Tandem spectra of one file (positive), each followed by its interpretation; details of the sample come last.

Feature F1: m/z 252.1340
strong (>30%): 109.0757 [C6H9N2+ (C6H9NO3 lost)] 96.0680
medium (5-30%): 208.1427 170.0941 166.1336 [C9H16N3+ (C3H2O3 lost)] 153.0670 150.1014 [C8H12N3+ (C4H6O3 lost)] 135.0522 126.0966 124.0857 122.0718 [C6H8N3+ (C6H10O3 lost)] 120.0805 [C8H10N+ (C4H8N2O3 lost)] 112.0749 [C6H10NO+ (C6H8N2O2 lost)] 110.0716 [C5H8N3+ (C7H10O3 lost)] 108.0801 [C7H10N+ (C5H8N2O3 lost)] 97.0761 [C5H9N2+ (C7H9NO3 lost)] 95.0604 [C5H7N2+ (C7H11NO3 lost)]
weak (<5%): 242.1306 241.1301 149.1095 137.1035 129.1019 [C6H13N2O+ (C6H5NO2 lost)] 121.0778 84.0815 [C5H10N+ (C7H8N2O3 lost)]
Assignment: Ion formula probably C12H18N3O3+. This ion alone may not settle the call. Retention time: 0.6 min.

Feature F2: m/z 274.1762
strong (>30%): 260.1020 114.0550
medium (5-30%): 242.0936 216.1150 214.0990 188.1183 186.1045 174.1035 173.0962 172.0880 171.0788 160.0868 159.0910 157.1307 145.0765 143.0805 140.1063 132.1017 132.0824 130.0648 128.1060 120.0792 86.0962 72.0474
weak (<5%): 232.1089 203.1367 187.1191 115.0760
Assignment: Ion formula probably C12H24N3O4+. This scan alone may not settle the call. Retention time: 1.0 min.

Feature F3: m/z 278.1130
strong (>30%): 278.1122 [precursor] 260.1023 [C13H14N3O3+ (H2O lost)]
medium (5-30%): 261.1054 232.1076 [C12H14N3O2+ (CH2O2 lost)] 218.0927 [C11H12N3O2+ (C2H4O2 lost)] 201.0847 200.0804 [C11H10N3O+ (C2H6O3 lost)] 186.1028 [C11H12N3+ (C2H4O4 lost)] 173.0939 [C10H11N3+•] 172.0865 [C10H10N3+ (C3H6O4 lost)] 159.0927 136.0620
weak (<5%): 187.1089 145.0775 120.0802 [C8H10N+ (C5H6N2O4 lost)]
Assignment: C13H16N3O4+; most likely C13H15N3O4 as [M+H]+. No structure assigned. This scan alone may not settle the call. Retention time: 0.9 min.

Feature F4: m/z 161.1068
strong (>30%): 144.0802 [C10H10N+ (NH3 lost)] 143.0727 [C10H9N+•]
medium (5-30%): 155.0599 145.0841 117.0682 115.0534 [C9H7+ (CH6N2 lost)]
weak (<5%): 91.0538 [C7H7+ (C3H6N2 lost)]
Assignment: Likely Tryptamine, NCCc1c[nH]c2ccccc12 (C10H12N2, [M+H]+). Class: Indoles and derivatives. Retention time: 1.2 min.
Chance of each structure for C10H12N2 [M+H]+: Tryptamine, NCCc1c[nH]c2ccccc12 83%; something else 17%

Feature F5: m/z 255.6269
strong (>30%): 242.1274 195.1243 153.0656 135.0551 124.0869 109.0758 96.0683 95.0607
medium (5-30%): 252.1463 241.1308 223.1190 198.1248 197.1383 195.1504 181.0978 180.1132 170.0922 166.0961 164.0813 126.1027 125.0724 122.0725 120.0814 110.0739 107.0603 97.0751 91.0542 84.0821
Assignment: Formula: undetermined. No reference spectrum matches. Retention time: 0.6 min.

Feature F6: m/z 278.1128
strong (>30%): 278.1138 [precursor] 260.1024 [C13H14N3O3+ (H2O lost)]
medium (5-30%): 261.1060 218.0918 [C11H12N3O2+ (C2H4O2 lost)] 214.0966 [C12H12N3O+ (CH2O2 + H2O lost)] 200.0813 [C11H10N3O+ (C2H6O3 lost)] 188.1199 186.1016 [C11H12N3+ (C2H4O4 lost)] 173.0933 172.0864 [C10H10N3+ (C3H6O4 lost)] 162.0408 136.0618 120.0807 [C8H10N+ (C5H6N2O4 lost)]
weak (<5%): 201.0890 85.0283 [C4H5O2+ (C9H11N3O2 lost)]
Assignment: C13H16N3O4+; most likely C13H15N3O4 as [M+H]+. No structure assigned. This scan alone may not settle the call. Retention time: 0.9 min.

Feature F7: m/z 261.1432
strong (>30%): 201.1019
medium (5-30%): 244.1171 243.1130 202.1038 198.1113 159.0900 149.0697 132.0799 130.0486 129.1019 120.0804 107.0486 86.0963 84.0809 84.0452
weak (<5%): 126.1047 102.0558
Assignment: Ion formula probably C11H21N2O5+. This spectrum alone may not be enough to confirm it. Much of the strong signal is not assigned to this ion. Retention time: 0.9 min.

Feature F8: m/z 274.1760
strong (>30%): 260.1028 143.0801 132.1015 [C6H14NO2+ (C6H10N2O2 lost)] 114.0548 [C5H8NO2+ (C7H16N2O2 lost)] 86.0960 [C5H12N+ (C7H12N2O4 lost)]
medium (5-30%): 274.1780 [precursor] 203.1395 [C9H19N2O3+ (C3H5NO lost)] 186.1114 [C9H16NO3+ (C3H8N2O lost)] 174.1028 [C10H12N3+ (C2H12O4 lost)] 173.0957 172.0877 [C10H10N3+ (C2H14O4 lost)] 161.0918 [C6H13N2O3+ (C6H11NO lost)] 158.1180 [C8H16NO2+ (C4H8N2O2 lost)] 157.1352 140.1071 [C8H14NO+ (C4H10N2O3 lost)] 115.0575
weak (<5%): 214.0965 185.1075 [C12H13N2+ (H11NO4 lost)] 180.1385 [C11H18NO+ (CH6N2O3 lost)] 145.1307 126.0533 97.0628 84.0443 [C4H6NO+ (C8H18N2O3 lost)]
Assignment: C12H24N3O4+; most likely C12H23N3O4 as [M+H]+. No structure assigned. Retention time: 1.2 min.

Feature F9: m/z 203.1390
strong (>30%): 86.0965 [C5H12N+ (C4H7NO3 lost)]
medium (5-30%): 188.0814 133.0760 [C8H9N2+ (CH10O3 lost)] 132.1018 [C6H14NO2+ (C3H5NO lost)] 87.1007 69.0699 [C5H9+ (C4H10N2O3 lost)]
weak (<5%): 160.0874 128.1063 [C7H14NO+ (C2H5NO2 lost)]
Assignment: [M+H]+ of C9H18N2O3; a weak lead is Ala-Leu, CC(C)CC(NC(=O)C(C)N)C(=O)O or something close to it. Class: Carboxylic acids and derivatives. Retention time: 0.7 min.
Chance of each structure for C9H18N2O3 [M+H]+: Ala-Leu, CC(C)CC(NC(=O)C(C)N)C(=O)O 51%; Ala-Ile, CCC(C)C(NC(=O)C(C)N)C(=O)O 10%; something else 39%

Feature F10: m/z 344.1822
strong (>30%): 231.0968 [C9H15N2O5+ (C6H11NO lost)] 116.0704 [C5H10NO2+]
medium (5-30%): 232.1000 213.0883 201.1214 199.0857 [C12H11N2O+ (C3H15NO5 lost)] 197.0686 196.0566 [C4H10N3O6+ (C11H16 lost)] 195.0743 189.0873 [C7H13N2O4+ (C8H13NO2 lost)] 185.0931 184.1118 [C13H14N+ (C2H12N2O6 lost)] 183.1111 182.1282 [C9H16N3O+ (C6H10O5 lost)] 171.0759 [C7H11N2O3+ (C8H15NO3 lost)] 153.0654 [C7H9N2O2+ (C8H17NO4 lost)] 138.0274 136.0711 [C3H10N3O3+] 132.1024 [C6H14NO2+] 129.0997 126.0526 125.0729 110.0716 [C5H8N3+] 102.0549 [C4H8NO2+] 86.0987 84.0812 [C5H10N+] 84.0442 [C4H6NO+] 70.0659 [C4H8N+]
Assignment: C15H26N3O6+; most likely C15H25N3O6 as [M+H]+. No structure assigned. Retention time: 0.8 min.
Chance of each structure for C15H25N3O6 [M+H]+: Ile-Asp-Pro, CCC(C)C(N)C(=O)NC(CC(=O)O)C(=O)N1CCCC1C(=O)O 23%; Leu-Asp-Pro, CC(C)CC(N)C(=O)NC(CC(=O)O)C(=O)N1CCCC1C(=O)O 19%; Ile-Pro-Asp, CCC(C)C(N)C(=O)N1CCCC1C(=O)NC(CC(=O)O)C(=O)O 16%; something else 42%

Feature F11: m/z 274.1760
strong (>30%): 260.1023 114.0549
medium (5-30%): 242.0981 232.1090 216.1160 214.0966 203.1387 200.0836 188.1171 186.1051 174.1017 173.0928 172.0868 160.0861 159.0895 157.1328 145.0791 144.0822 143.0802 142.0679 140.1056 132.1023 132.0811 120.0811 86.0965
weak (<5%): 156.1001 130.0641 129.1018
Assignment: Ion formula probably C12H24N3O4+. This scan alone may not settle the call. Retention time: 1.0 min.

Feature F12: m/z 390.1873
strong (>30%): 243.1347 [C11H19N2O4+ (C5H9NO4 lost)] 231.0965 [C9H15N2O5+ (C7H13NO3 lost)] 213.0855 [C9H13N2O4+ (C7H15NO4 lost)] 197.1286 [C10H17N2O2+ (C6H11NO6 lost)] 195.0751 [C9H11N2O3+ (C7H17NO5 lost)] 167.0814 [C8H11N2O2+] 132.1005 129.0661 [C5H9N2O2+] 102.0544 [C4H8NO2+] 86.0969 [C5H12N+] 84.0447 [C4H6NO+]
medium (5-30%): 261.1447 [C11H21N2O5+ (C5H7NO3 lost)] 259.0948 244.1357 241.0807 [C10H13N2O5+ (C6H15NO3 lost)] 232.1019 196.0594 [C9H10NO4+ (C7H18N2O4 lost)] 186.0780 [C11H10N2O+•] 168.0651 [C8H10NO3+] 150.0564 136.0754 [C8H10NO+] 133.1159 130.0494 [C5H8NO3+] 129.1019 [C6H13N2O+] 122.0580 84.0812 [C5H10N+]
weak (<5%): 225.1231 [C11H17N2O3+ (C5H11NO5 lost)] 119.0509
Assignment: [M+H]+ of C16H27N3O8; a weak lead is Glu-Glu-Ile, CCC(C)C(NC(=O)C(CCC(=O)O)NC(=O)C(N)CCC(=O)O)C(=O)O or something close to it. Retention time: 1.1 min.
Chance of each structure for C16H27N3O8 [M+H]+: Glu-Glu-Leu, CC(C)CC(NC(=O)C(CCC(=O)O)NC(=O)C(N)CCC(=O)O)C(=O)O 30%; Glu-Glu-Ile, CCC(C)C(NC(=O)C(CCC(=O)O)NC(=O)C(N)CCC(=O)O)C(=O)O 8%; something else 62%

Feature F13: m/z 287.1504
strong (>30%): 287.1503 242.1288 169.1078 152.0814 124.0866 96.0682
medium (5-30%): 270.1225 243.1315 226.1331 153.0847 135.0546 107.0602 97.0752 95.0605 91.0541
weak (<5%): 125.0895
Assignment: Mass differences fit CH3NO to 242.1288. Formula candidates: C15H19N4O2+ (score 0.88, explains 84%). If right, neutral C15H18N4O2, [M+H]+. Under C15H19N4O2+: peaks explained: 270.1225 C15H16N3O2+, 242.1288 C14H16N3O+, 226.1331 C14H16N3+, 169.1078 C7H13N4O+, 152.0814 C7H10N3O+, 135.0546 C7H7N2O+, 124.0866 C6H10N3+, 107.0602 C6H7N2+, 97.0752 C5H9N2+, 95.0605 C5H7N2+, 91.0541 C7H7+. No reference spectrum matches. Retention time: 0.7 min.

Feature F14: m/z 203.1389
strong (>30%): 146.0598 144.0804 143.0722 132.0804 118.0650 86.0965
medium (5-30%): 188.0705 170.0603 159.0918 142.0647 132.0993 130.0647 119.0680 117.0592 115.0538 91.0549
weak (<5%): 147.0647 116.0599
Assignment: [M+H]+ of C9H18N2O3; a weak lead is Ala-Leu, CC(C)CC(NC(=O)C(C)N)C(=O)O or something close to it. Much of the strong signal is not assigned to this ion. Retention time: 0.8 min.

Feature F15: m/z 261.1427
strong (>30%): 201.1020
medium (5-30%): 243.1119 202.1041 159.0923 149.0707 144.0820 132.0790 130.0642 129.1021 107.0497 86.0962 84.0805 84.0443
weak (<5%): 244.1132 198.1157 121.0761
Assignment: Ion formula probably C11H21N2O5+. This spectrum alone may not be enough to confirm it. Much of the strong signal is not assigned to this ion. Retention time: 1.1 min.

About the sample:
Source given for the study: food metagenome
MS platform: maXis
Preparation in this study: Ethanol-water (19:1) extraction using FoodOmics protocol; sulfadimethoxine internal standard; C18 reverse-phase UHPLC; Bruker maXis Impact HD, ESI positive, MS and MS/MS.
Sample: method: C18 RP-UHPLC, positive ESI, maXis Impact; material: ground meat; strain: Empire brand, raised without antibiotics; extract: ethanol-water (19:1)
Project: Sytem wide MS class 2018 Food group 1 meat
Keywords: meat, food, GFOP
Repository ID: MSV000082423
